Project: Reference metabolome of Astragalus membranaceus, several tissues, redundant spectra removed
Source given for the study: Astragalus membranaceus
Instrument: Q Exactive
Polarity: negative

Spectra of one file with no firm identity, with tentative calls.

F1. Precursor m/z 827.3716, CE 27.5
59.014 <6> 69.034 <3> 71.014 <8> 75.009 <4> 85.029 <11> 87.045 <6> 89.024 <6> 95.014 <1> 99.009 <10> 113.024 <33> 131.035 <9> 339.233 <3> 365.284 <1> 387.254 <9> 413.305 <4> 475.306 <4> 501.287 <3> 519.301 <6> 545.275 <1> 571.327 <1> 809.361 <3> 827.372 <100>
By mass alone: 113.024 C5H5O3-, 99.009 C4H3O3-, 89.024 C3H5O3-, 87.045 C4H7O2-, 85.029 C4H5O2-, 75.009 C2H3O3-, 71.014 C3H3O2-, 69.034 C4H5O-, 59.014 C2H3O2-. Possible markers: 113.024 (hexuronic acid or hexose fragment), 89.024 (lactate). No confident formula. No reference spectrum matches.

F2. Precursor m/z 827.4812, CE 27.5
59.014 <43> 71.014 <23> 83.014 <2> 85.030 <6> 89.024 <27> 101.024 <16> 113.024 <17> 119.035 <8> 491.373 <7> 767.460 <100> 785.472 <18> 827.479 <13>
Ion formula probably C43H71O15-.
Annotated peaks: 827.479: C43H71O15- (precursor) | 785.472: C41H69O14- (C2H2O lost) | 767.460: C41H67O13- (C2H4O2 lost) | 119.035: C4H7O4- | 113.024: C5H5O3- | 101.024: C4H5O3- | 89.024: C3H5O3- | 85.030: C4H5O2- | 71.014: C3H3O2- | 59.014: C2H3O2-

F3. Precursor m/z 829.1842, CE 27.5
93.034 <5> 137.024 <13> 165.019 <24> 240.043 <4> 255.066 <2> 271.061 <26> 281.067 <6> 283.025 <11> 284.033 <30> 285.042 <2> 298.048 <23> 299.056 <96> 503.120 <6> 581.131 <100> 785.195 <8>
Ion C38H37O21-, likely [M+HCOO]- of C37H36O19; structure open. Likely class: Flavonoids.
Annotated peaks: 785.195: C37H37O19- (CO2 lost) | 581.131: C29H25O13- | 503.120: C24H23O12- | 299.056: C16H11O6- | 298.048: C16H10O6-• | 284.033: C15H8O6-• | 281.067: C13H13O7- | 271.061: C15H11O5- | 165.019: C8H5O4- | 137.024: C7H5O3- | 93.034: C6H5O-

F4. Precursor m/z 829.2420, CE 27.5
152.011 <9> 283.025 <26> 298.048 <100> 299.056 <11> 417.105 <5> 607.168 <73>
Ion C36H45O22-, likely [M+CH3COO]- of C34H42O20; structure open.
Annotated peaks: 607.168: C28H31O15- | 417.105: C17H21O12- | 299.056: C16H11O6- | 298.048: C16H10O6-•

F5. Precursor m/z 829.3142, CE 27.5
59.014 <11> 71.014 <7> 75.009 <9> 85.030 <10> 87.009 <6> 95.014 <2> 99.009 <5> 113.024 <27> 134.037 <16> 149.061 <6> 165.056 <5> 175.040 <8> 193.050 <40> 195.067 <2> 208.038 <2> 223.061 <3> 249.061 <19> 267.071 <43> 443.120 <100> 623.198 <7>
By mass alone: 113.024 C5H5O3-, 99.009 C4H3O3-, 87.009 C3H3O3-, 85.030 C4H5O2-, 75.009 C2H3O3-, 71.014 C3H3O2-, 59.014 C2H3O2-. Possible markers: 113.024 (hexuronic acid or hexose fragment). No confident formula. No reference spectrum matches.

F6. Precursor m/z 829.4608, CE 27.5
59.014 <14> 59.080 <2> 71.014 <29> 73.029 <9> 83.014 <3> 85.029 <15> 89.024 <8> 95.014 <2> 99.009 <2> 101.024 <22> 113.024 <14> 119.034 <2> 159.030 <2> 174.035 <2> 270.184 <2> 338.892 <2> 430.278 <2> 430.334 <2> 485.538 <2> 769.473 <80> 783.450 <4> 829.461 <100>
Ion formula C42H69O16-; adduct and structure open. Likely class: Steroids and steroid derivatives.
Annotated peaks: 829.461: C42H69O16- (precursor) | 113.024: C5H5O3- | 101.024: C4H5O3- | 89.024: C3H5O3- | 85.029: C4H5O2- | 73.029: C3H5O2- | 71.014: C3H3O2- | 59.014: C2H3O2-

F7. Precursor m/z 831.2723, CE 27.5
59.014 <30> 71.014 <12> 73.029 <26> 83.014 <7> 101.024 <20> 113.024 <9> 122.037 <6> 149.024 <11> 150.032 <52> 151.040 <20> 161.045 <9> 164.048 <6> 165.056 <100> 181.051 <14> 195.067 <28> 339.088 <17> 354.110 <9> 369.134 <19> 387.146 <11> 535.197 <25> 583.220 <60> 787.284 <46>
Neutral losses: CO2 to 787.284. By mass alone: 113.024 C5H5O3-, 101.024 C4H5O3-, 83.014 C4H3O2-, 73.029 C3H5O2-, 71.014 C3H3O2-, 59.014 C2H3O2-. No confident formula. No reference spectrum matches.

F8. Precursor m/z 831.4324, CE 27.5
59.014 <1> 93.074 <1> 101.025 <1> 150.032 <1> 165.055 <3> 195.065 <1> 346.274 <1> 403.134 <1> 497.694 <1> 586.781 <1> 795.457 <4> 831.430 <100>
Neutral losses: HCl to 795.457. By mass alone: 101.025 C4H5O3-, 59.014 C2H3O2-. No confident formula. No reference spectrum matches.

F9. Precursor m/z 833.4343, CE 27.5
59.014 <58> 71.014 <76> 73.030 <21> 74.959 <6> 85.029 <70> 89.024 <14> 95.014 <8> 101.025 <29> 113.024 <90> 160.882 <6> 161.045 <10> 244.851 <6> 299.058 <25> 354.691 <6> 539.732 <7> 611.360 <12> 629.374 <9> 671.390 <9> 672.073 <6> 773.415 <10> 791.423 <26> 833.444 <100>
Neutral losses: C2H4O2 to 773.415. By mass alone: 113.024 C5H5O3-, 101.025 C4H5O3-, 95.014 C5H3O2-, 89.024 C3H5O3-, 85.029 C4H5O2-, 73.030 C3H5O2-, 71.014 C3H3O2-, 59.014 C2H3O2-. Possible markers: 113.024 (hexuronic acid or hexose fragment), 89.024 (lactate). No confident formula. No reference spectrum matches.

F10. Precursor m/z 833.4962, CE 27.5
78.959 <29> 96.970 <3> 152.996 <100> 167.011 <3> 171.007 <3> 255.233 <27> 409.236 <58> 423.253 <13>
Ion formula probably C46H74O11P-.
Annotated peaks: 423.253: C20H40O7P- | 409.236: C19H38O7P- | 255.233: C16H31O2- | 152.996: C3H6O5P- | 78.959: O3P-

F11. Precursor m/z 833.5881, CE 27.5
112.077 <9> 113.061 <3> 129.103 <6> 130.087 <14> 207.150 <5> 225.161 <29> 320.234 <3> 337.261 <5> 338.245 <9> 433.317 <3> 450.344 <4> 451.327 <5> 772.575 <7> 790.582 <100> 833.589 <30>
Neutral losses: HNCO to 790.582. By mass alone: 130.087 C6H12NO2-, 129.103 C6H13N2O-, 112.077 C6H10NO-. No confident formula. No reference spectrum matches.

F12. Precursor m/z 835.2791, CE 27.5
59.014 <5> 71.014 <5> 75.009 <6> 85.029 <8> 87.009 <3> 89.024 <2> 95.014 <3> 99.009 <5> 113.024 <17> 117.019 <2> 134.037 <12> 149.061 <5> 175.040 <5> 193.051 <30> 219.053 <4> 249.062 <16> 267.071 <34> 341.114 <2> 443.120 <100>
By mass alone: 113.024 C5H5O3-, 85.029 C4H5O2-, 75.009 C2H3O3-, 71.014 C3H3O2-. Possible markers: 113.024 (hexuronic acid or hexose fragment). No confident formula. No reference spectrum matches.

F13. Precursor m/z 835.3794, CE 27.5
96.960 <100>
Ion C39H63O17S-, likely [M-H]- of C39H64O17S; structure open. Likely class: Steroids and steroid derivatives.
Candidates for C39H64O17S [M-H]-, with the chance of each: CCC(C=CC(C)C1C(O)C(OS(=O)(=O)O)C2C1(C)CCC1C3(C)CCC(OC4OCC(O)C(O)C4OC)C=C3C(O)CC12O)CCOC1OCC(O)C(O)C1O, p=21% | CC(CCC1(O)OC2CC3C4CC=C5CC(OS(=O)(=O)O)CC(OC6OC(C)C(O)C(O)C6O)C5(C)C4CCC3(C)C2C1C)COC1OC(CO)C(O)C(O)C1O (in silico), p=5% | other, p=74%
Annotated peaks: 96.960: HO4S-

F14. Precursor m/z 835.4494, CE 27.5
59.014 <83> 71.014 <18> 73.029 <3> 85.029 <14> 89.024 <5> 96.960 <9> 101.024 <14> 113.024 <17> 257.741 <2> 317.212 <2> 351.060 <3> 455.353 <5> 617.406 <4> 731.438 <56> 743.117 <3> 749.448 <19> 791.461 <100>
Ion C44H67O15-, likely [M-H]- of C44H68O15; structure open.
Annotated peaks: 791.461: C43H67O13- (CO2 lost) | 749.448: C41H65O12- (C3H2O3 lost) | 731.438: C41H63O11- | 455.353: C30H47O3- | 113.024: C5H5O3- | 101.024: C4H5O3- | 89.024: C3H5O3- | 85.029: C4H5O2- | 71.014: C3H3O2- | 59.014: C2H3O2-

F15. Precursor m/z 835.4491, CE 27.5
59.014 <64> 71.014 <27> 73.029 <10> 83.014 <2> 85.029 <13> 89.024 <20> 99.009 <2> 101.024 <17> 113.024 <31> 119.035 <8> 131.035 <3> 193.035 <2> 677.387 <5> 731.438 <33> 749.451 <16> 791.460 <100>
Ion C44H67O15-, likely [M-H]- of C44H68O15; structure open.
Annotated peaks: 791.460: C43H67O13- (CO2 lost) | 749.451: C41H65O12- (C3H2O3 lost) | 731.438: C41H63O11- | 119.035: C4H7O4- | 113.024: C5H5O3- | 101.024: C4H5O3- | 89.024: C3H5O3- | 85.029: C4H5O2- | 73.029: C3H5O2- | 71.014: C3H3O2- | 59.014: C2H3O2-

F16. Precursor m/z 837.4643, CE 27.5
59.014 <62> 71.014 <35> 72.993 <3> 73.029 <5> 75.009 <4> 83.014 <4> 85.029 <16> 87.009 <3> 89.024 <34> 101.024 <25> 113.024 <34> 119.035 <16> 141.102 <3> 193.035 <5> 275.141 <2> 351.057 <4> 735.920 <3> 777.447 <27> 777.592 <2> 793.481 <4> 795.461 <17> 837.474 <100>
By mass alone: 113.024 C5H5O3-, 101.024 C4H5O3-, 89.024 C3H5O3-, 85.029 C4H5O2-, 83.014 C4H3O2-, 75.009 C2H3O3-, 73.029 C3H5O2-, 71.014 C3H3O2-, 59.014 C2H3O2-. Possible markers: 113.024 (hexuronic acid or hexose fragment), 89.024 (lactate). No confident formula. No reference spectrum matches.

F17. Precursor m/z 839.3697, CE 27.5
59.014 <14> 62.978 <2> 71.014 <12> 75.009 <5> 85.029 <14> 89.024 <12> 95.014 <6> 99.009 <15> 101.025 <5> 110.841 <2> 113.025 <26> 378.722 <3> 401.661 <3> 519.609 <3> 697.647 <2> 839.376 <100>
Ion C41H59O18-, likely [M-H]- of C41H60O18; structure open.
Annotated peaks: 839.376: C41H59O18- (precursor) | 113.025: C5H5O3- | 101.025: C4H5O3- | 99.009: C4H3O3- | 95.014: C5H3O2- | 89.024: C3H5O3- | 85.029: C4H5O2- | 75.009: C2H3O3- | 71.014: C3H3O2- | 59.014: C2H3O2-

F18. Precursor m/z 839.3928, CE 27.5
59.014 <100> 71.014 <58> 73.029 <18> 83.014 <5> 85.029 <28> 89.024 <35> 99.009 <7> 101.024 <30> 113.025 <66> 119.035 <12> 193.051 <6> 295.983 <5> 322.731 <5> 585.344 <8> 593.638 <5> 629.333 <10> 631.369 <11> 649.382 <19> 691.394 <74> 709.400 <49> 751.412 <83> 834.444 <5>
Ion formula probably C38H63O20-.
Annotated peaks: 751.412: C36H63O16- (C2O4 lost) | 709.400: C34H61O15- | 691.394: C34H59O14- | 649.382: C32H57O13- | 631.369: C32H55O12- | 629.333: C35H49O10- | 193.051: C10H9O4- | 119.035: C4H7O4- | 113.025: C5H5O3- | 101.024: C4H5O3- | 99.009: C4H3O3- | 89.024: C3H5O3- | 85.029: C4H5O2- | 83.014: C4H3O2- | 73.029: C3H5O2- | 71.014: C3H3O2- | 59.014: C2H3O2-

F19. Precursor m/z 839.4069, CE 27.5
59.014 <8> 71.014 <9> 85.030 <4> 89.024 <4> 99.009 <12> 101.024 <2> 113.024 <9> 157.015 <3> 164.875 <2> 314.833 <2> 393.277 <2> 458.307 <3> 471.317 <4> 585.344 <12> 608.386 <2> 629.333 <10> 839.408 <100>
Ion C42H63O17-, likely [M-H]- of C42H64O17; structure open.
Annotated peaks: 839.408: C42H63O17- (precursor) | 629.333: C35H49O10- | 585.344: C34H49O8- | 471.317: C22H47O10- | 157.015: C6H5O5- | 113.024: C5H5O3- | 101.024: C4H5O3- | 99.009: C4H3O3- | 89.024: C3H5O3- | 85.030: C4H5O2- | 71.014: C3H3O2- | 59.014: C2H3O2-

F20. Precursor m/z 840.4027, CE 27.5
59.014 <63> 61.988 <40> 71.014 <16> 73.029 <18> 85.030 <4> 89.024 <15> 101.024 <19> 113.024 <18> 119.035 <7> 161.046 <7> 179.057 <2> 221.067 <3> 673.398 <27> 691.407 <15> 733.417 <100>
By mass alone: 113.024 C5H5O3-, 101.024 C4H5O3-, 89.024 C3H5O3-, 73.029 C3H5O2-, 71.014 C3H3O2-, 59.014 C2H3O2-. Possible markers: 113.024 (hexuronic acid or hexose fragment). No confident formula. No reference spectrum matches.

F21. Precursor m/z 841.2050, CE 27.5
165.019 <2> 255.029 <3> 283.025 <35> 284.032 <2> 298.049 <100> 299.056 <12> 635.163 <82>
Ion C36H41O23-, likely [M-H]- of C36H42O23; structure open. Likely class: Flavonoids.
Candidates for C36H42O23 [M-H]-, with the chance of each: COc1cc(O)c2c(=O)c(OC3OC(COC(=O)CC(=O)O)C(O)C(O)C3OC3OCC(O)(CO)C3O)c(-c3ccc(OC4OC(CO)C(O)C(O)C4O)cc3)oc2c1 (in silico), p=7% | COc1cc(O)c2c(=O)c(OC3OC(CO)C(O)C(O)C3OC3OCC(O)(CO)C3O)c(-c3ccc(OC4OC(COC(=O)CC(=O)O)C(O)C(O)C4O)cc3)oc2c1 (in silico), p=5% | other, p=88%
Annotated peaks: 635.163: C29H31O16- | 299.056: C16H11O6- | 298.049: C16H10O6-•

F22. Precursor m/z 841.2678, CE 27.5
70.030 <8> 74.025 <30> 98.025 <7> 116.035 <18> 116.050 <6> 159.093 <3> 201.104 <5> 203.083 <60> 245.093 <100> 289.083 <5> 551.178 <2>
By mass alone: 116.035 C4H6NO3-, 98.025 C4H4NO2-, 74.025 C2H4NO2-, 70.030 C3H4NO-. Possible markers: 74.025 (glycinate). No confident formula. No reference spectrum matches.
